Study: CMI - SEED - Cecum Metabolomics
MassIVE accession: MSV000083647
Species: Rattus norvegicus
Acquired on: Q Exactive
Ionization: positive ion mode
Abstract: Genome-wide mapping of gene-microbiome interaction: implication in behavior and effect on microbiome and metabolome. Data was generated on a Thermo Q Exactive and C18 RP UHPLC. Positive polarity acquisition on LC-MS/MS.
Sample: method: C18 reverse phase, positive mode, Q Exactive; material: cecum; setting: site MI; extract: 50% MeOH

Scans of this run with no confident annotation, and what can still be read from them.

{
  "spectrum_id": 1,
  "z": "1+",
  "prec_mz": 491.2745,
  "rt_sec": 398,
  "peaks": [[491.2736, 1.00, "precursor"], [176.9924, 0.90, "C3H7NaO5P+"], [251.0290, 0.61, "C6H13NaO7P+"], [195.0024, 0.32, "C3H9NaO6P+"], [399.2256, 0.20, "C19H37NaO5P+ (loss of C3H8O3)"], [171.0689, 0.04], [482.2247, 0.04], [335.0530, 0.04]]
}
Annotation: Probably LPG O-16:1, C22H45O8P, as [M+Na]+.

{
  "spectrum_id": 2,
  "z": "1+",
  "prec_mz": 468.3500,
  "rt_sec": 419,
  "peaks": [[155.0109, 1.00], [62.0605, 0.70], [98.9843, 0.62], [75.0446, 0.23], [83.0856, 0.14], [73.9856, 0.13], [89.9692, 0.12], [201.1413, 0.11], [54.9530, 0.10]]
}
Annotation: By mass alone: 83.0856 C6H11+, 75.0446 C3H7O2+, 62.0605 C2H8NO+.

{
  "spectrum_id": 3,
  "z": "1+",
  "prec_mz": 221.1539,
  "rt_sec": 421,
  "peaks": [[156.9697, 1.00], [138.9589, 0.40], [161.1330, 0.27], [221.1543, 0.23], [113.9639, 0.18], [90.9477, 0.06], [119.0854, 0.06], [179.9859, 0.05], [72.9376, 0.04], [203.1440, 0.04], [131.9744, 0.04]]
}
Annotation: Best ion formula, uncertain: C14H21O2+. Much of the strong signal is not assigned to this ion.

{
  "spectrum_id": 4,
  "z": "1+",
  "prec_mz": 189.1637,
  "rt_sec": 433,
  "peaks": [[189.1635, 1.00, "precursor"], [149.0232, 0.37], [133.1010, 0.31, "C10H13+ (loss of C4H8)"], [119.0856, 0.23, "C9H11+ (loss of C5H10)"], [147.1168, 0.22, "C11H15+ (loss of C3H6)"], [105.0700, 0.16, "C8H9+ (loss of C6H12)"], [95.0855, 0.14, "C7H11+ (loss of C7H10)"], [107.0855, 0.06, "C8H11+ (loss of C6H10)"], [121.1009, 0.06, "C9H13+ (loss of C5H8)"], [81.0701, 0.06, "C6H9+ (loss of C8H12)"], [172.0874, 0.04], [109.1014, 0.04, "C8H13+ (loss of C6H8)"], [55.0548, 0.03, "C4H7+ (loss of C10H14)"], [69.0702, 0.03, "C5H9+ (loss of C9H12)"]]
}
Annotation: Ion formula C14H21+; adduct and structure open.
Chance of each structure for C14H22O [M+H-H2O]+: 0.09 C=C(C)C1CCC2(C)CCC(O)C=C2C1; 0.03 CC1(O)CCC2C=CCC3C(C21)C3(C)C (in silico); 0.03 CC1=CC2(C=CC(C)O2)C(C(C)C)CC1; 0.85 not listed

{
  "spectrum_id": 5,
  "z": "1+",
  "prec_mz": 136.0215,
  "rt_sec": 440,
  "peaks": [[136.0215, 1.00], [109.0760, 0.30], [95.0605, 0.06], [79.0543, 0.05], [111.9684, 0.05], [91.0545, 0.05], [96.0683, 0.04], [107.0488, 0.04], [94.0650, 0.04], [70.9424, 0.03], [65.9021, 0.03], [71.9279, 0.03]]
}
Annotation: Likely inorganic or metal-containing ion. A better scan would help confirm this.

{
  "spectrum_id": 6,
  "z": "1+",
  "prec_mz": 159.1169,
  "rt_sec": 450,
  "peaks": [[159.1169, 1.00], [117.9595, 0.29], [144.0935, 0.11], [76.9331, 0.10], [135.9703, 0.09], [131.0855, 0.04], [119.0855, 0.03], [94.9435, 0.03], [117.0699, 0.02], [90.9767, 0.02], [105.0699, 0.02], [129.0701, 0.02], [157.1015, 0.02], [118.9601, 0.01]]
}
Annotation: Ion formula C12H15+; adduct and structure open. May be an in-source fragment.

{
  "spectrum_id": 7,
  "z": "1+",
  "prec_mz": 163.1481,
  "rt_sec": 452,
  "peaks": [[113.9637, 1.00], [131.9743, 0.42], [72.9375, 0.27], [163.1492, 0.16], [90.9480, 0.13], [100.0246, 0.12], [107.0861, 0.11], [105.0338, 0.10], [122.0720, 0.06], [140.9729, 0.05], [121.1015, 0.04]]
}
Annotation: Ion formula C12H19+; adduct and structure open. A better scan would help confirm this. Much of the strong signal is not assigned to this ion.

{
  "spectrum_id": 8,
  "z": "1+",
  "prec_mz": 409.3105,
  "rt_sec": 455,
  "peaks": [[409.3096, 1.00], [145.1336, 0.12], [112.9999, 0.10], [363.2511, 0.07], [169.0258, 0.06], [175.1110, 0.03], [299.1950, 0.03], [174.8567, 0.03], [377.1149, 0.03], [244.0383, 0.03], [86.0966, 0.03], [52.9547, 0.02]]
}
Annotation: By mass alone: 145.1336 C7H17N2O+, 86.0966 C5H12N+. Commonly read as 86.0966 (leucine or isoleucine immonium), though other structures fit.

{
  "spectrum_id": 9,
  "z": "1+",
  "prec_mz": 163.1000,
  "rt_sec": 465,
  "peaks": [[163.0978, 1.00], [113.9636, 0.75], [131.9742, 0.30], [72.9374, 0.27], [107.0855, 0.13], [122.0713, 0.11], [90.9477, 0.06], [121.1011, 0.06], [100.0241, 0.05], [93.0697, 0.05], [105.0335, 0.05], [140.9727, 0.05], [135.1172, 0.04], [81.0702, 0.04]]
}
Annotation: By mass alone: 121.1011 C9H13+, 107.0855 C8H11+, 93.0697 C7H9+.

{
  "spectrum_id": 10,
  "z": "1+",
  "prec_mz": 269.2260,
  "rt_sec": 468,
  "peaks": [[269.2263, 1.00, "precursor"], [157.1012, 0.23, "C12H13+ (loss of C8H16)"], [171.1165, 0.18, "C13H15+ (loss of C7H14)"], [199.1479, 0.08, "C15H19+ (loss of C5H10)"], [213.1641, 0.07, "C16H21+ (loss of C4H8)"], [192.9841, 0.05], [245.8433, 0.05], [174.9990, 0.05], [190.1682, 0.05], [163.0494, 0.05], [57.0703, 0.04, "C4H9+"]]
}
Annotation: Best ion formula, uncertain: C20H29+.

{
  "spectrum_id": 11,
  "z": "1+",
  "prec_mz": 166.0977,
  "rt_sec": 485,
  "peaks": [[142.9669, 1.00], [124.0869, 0.85, "C6H10N3+ (loss of C2H2O)"], [166.0972, 0.57, "precursor"], [125.0826, 0.46], [84.9598, 0.44], [83.0605, 0.30, "C4H7N2+ (loss of C4H5NO)"], [148.0866, 0.25, "C8H10N3+ (loss of H2O)"], [115.9643, 0.25], [125.9645, 0.16], [116.9724, 0.12], [125.0717, 0.12, "C6H9N2O+ (loss of C2H3N)"], [149.0711, 0.10, "C8H9N2O+ (loss of NH3)"], [83.9302, 0.09], [149.0829, 0.09]]
}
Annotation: C8H12N3O+; most likely C8H11N3O as [M+H]+. No structure assigned.

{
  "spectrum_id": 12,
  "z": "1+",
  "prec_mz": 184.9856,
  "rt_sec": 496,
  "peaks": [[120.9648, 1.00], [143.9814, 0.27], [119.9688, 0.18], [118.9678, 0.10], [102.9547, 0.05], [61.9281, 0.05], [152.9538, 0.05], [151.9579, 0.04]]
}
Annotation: Likely inorganic or metal-containing ion.

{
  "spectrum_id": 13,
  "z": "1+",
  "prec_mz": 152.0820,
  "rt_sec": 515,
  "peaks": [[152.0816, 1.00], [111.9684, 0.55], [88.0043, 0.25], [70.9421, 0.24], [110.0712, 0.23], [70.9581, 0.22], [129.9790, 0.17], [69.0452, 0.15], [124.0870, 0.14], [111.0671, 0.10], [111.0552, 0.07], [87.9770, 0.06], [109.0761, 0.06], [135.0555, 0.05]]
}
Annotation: C7H10N3O+; most likely C7H9N3O as [M+H]+. No structure assigned.

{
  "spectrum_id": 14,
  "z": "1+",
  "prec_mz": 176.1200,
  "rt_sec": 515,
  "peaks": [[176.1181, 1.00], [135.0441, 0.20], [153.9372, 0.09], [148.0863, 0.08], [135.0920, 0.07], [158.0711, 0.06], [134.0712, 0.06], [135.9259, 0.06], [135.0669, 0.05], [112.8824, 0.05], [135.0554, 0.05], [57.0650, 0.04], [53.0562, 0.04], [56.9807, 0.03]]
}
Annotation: By mass alone: 135.0920 C8H11N2+, 134.0712 C7H8N3+.

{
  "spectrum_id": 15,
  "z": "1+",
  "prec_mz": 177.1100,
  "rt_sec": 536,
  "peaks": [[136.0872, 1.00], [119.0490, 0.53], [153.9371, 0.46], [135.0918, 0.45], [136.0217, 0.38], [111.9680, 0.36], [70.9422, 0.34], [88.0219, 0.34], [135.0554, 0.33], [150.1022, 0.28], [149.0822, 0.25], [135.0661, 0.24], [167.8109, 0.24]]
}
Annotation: Unknown.

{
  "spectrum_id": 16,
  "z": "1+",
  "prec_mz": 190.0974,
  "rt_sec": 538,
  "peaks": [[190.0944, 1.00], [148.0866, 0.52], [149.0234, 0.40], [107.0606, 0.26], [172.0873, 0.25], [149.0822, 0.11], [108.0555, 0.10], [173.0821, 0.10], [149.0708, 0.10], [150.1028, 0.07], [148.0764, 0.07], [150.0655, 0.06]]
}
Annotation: Mass differences fit H2O to 172.0873, C2H2O to 148.0866. By mass alone: 150.1028 C8H12N3+, 150.0655 C7H8N3O+, 149.0822 C7H9N4+, 148.0866 C8H10N3+, 108.0555 C5H6N3+, 107.0606 C6H7N2+.

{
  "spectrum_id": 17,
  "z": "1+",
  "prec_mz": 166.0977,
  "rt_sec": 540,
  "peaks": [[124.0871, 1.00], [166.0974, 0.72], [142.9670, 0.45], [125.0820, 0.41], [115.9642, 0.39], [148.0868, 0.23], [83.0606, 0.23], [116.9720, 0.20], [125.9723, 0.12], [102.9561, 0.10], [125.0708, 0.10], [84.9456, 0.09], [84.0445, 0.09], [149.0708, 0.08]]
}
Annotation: C8H12N3O+; most likely C8H11N3O as [M+H]+. No structure assigned.

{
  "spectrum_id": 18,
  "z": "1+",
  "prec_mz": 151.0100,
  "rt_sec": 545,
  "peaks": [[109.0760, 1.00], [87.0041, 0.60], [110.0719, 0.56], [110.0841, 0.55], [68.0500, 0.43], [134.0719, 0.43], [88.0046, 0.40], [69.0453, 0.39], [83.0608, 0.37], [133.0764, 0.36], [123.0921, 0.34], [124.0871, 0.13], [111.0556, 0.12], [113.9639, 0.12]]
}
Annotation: Not annotated.

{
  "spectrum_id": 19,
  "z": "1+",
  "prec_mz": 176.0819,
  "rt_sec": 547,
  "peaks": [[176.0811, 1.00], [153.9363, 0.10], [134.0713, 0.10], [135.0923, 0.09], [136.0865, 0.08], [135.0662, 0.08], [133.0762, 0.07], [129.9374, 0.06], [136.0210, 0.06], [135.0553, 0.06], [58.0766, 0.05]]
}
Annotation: Ion formula C9H10N3O+; adduct and structure open.

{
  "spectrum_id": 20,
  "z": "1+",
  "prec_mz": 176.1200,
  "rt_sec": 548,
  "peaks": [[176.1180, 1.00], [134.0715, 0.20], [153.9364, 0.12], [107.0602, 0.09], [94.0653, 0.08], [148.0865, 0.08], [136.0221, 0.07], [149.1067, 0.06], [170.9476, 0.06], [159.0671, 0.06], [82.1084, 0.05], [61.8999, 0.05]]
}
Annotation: By mass alone: 134.0715 C7H8N3+, 107.0602 C6H7N2+, 94.0653 C6H8N+.

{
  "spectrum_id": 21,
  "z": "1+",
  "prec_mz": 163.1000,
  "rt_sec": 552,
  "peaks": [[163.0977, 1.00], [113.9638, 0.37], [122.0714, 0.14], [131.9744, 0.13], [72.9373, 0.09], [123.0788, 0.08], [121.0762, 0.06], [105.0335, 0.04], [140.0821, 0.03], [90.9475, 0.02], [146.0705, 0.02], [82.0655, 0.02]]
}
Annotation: No annotation.

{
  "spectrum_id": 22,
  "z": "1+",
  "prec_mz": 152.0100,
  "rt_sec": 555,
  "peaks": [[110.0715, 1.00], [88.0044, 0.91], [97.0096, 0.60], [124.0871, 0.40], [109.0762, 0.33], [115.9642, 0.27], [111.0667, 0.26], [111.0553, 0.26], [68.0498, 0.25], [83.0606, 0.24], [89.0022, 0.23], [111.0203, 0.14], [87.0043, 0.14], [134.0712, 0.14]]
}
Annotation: By mass alone: 68.0498 C4H6N+.

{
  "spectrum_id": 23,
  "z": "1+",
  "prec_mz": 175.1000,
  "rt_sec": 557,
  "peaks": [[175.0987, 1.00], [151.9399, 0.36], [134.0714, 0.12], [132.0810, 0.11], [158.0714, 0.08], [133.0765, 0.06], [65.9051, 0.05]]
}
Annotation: By mass alone: 133.0765 C8H9N2+, 132.0810 C9H10N+.

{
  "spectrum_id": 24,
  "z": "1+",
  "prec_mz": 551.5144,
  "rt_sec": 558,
  "peaks": [[282.2783, 1.00, "C18H36NO+"], [296.2582, 0.78, "C18H34NO2+"], [295.2736, 0.31, "C18H35N2O+"], [299.3054, 0.26, "C18H39N2O+"], [281.2942, 0.09, "C18H37N2+"], [484.3023, 0.08], [540.5461, 0.07], [91.0526, 0.06], [92.9083, 0.05], [73.1042, 0.05]]
}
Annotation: Best ion formula, uncertain: C34H67N2O3+.

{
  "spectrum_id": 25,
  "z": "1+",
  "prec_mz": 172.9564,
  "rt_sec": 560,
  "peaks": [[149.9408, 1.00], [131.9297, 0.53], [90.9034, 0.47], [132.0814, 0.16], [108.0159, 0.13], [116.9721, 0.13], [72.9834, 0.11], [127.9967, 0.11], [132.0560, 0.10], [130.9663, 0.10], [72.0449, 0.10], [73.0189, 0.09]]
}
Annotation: Likely inorganic or metal-containing ion.

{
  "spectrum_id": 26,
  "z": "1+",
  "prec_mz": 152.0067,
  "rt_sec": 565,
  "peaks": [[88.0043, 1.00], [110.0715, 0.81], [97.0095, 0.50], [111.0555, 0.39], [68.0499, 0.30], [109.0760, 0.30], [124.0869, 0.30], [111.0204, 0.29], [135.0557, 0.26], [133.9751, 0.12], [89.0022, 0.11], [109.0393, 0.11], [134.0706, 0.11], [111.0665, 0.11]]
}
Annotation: Not annotated.

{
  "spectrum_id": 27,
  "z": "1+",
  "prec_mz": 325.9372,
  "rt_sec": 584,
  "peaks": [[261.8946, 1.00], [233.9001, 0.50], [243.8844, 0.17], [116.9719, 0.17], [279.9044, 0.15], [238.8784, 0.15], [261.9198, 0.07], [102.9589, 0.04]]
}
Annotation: Likely inorganic or metal-containing ion.

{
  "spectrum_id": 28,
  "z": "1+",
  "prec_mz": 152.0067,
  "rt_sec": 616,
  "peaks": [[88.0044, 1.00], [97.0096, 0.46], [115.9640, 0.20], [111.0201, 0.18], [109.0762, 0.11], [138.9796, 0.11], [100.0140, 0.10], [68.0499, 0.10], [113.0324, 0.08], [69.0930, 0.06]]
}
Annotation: Unassigned.

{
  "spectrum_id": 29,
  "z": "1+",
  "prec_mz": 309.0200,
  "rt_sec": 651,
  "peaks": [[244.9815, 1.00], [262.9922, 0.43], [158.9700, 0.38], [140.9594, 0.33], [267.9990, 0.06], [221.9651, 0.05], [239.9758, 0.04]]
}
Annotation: Likely inorganic or metal-containing ion.
